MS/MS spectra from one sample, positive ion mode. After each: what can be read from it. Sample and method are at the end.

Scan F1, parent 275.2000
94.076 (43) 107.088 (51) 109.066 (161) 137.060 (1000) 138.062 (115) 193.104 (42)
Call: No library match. Tentative formulas, best first: C18H27O2+ (42% of fragment height). Assuming C18H27O2+: peaks explained: 137.060 C8H9O2+, 109.066 C7H9O+. Observed at 11.9 min.

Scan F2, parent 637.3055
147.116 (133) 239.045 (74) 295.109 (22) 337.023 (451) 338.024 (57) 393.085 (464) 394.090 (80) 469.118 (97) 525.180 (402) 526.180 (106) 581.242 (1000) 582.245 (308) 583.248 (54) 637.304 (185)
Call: Best ion formula, uncertain: C33H51O8P2+. (p = 0.58). Observed at 11.9 min.
Annotated peaks: 147.116 C11H15+; 239.045 C11H12O4P+; 337.023 C11H15O8P2+; 393.085 C15H23O8P2+; 469.118 C21H27O8P2+; 525.180 C25H35O8P2+; 581.242 C29H43O8P2+ loss of C4H8; 637.304 C33H51O8P2+ precursor
Possible structures for C33H50O8P2 [M+H]+ (probability): CC(C)(C)c1ccc(OP2(=O)OCC3(CO2)COP(=O)(Oc2ccc(C(C)(C)C)cc2C(C)(C)C)OC3)c(C(C)(C)C)c1 0.47; none of these 0.53

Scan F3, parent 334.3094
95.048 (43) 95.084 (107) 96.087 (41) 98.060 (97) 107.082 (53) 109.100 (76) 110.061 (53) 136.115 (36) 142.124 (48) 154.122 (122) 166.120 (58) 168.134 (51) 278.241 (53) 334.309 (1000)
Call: Best ion formula, uncertain: C22H40NO+. Observed at 12.2 min.

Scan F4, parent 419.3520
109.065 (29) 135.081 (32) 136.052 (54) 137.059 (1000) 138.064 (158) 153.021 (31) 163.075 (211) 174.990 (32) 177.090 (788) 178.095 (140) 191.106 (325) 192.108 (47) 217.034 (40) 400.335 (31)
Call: [M+H]+ of C27H46O3; a weak lead is Cc1cc(O)cc2c1OC(C)(CCCC(C)CCCC(C)CCCC(C)CO)CC2 or something close to it. (p = 0.52). Observed at 12.2 min.
Annotated peaks: 137.059 C8H9O2+; 163.075 C10H11O2+; 177.090 C11H13O2+; 191.106 C12H15O2+
Possible structures for C27H46O3 [M+H]+ (probability): Cc1cc(O)cc2c1OC(C)(CCCC(C)CCCC(C)CCCC(C)CO)CC2 0.49; none of these 0.51

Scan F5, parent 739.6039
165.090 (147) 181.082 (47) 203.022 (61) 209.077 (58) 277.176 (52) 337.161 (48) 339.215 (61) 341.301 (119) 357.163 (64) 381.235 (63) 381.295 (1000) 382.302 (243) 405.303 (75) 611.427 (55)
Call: Best ion formula, uncertain: C42H84NaO8+. A better scan would help confirm this. (p = 0.86). Observed at 12.1 min.
Annotated peaks: 165.090 C10H13O2+; 181.082 C8H14NaO3+; 339.215 C19H31O5+; 381.295 C21H42NaO4+

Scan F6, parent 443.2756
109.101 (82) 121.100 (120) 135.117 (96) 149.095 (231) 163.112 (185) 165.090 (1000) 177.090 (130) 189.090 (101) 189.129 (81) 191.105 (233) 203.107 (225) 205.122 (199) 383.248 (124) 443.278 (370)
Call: Best ion formula, uncertain: C25H40NaO5+. A better scan would help confirm this. (p = 0.69). Observed at 12.0 min.
Annotated peaks: 109.101 C8H13+; 121.100 C9H13+; 135.117 C10H15+; 149.095 C10H13O+; 163.112 C11H15O+; 165.090 C10H13O2+; 177.090 C11H13O2+; 189.090 C12H13O2+; 191.105 C12H15O2+; 203.107 C13H15O2+; 205.122 C13H17O2+; 443.278 C25H40NaO5+ precursor

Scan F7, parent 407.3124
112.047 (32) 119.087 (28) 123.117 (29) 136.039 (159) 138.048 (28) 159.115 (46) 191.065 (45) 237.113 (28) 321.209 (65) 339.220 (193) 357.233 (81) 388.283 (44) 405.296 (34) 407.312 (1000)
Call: Composition C23H44NaO4+; not identified further. This ion alone may not settle the call. Observed at 11.8 min.

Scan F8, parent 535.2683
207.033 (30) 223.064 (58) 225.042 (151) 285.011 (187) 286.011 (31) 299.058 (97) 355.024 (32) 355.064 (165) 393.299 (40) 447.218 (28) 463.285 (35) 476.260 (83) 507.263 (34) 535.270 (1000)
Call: Likely siloxane background ion. (p = 0.95). Observed at 12.2 min.

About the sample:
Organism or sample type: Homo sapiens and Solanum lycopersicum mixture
Mass spectrometer: maXis
This injection: extract: 70/30 methanol/water, SPE Oasis HLB; material: mixture of human serum (NIST SRM 1950), human fecal extracts and tomato seedling extract; serum percent: 20
Study: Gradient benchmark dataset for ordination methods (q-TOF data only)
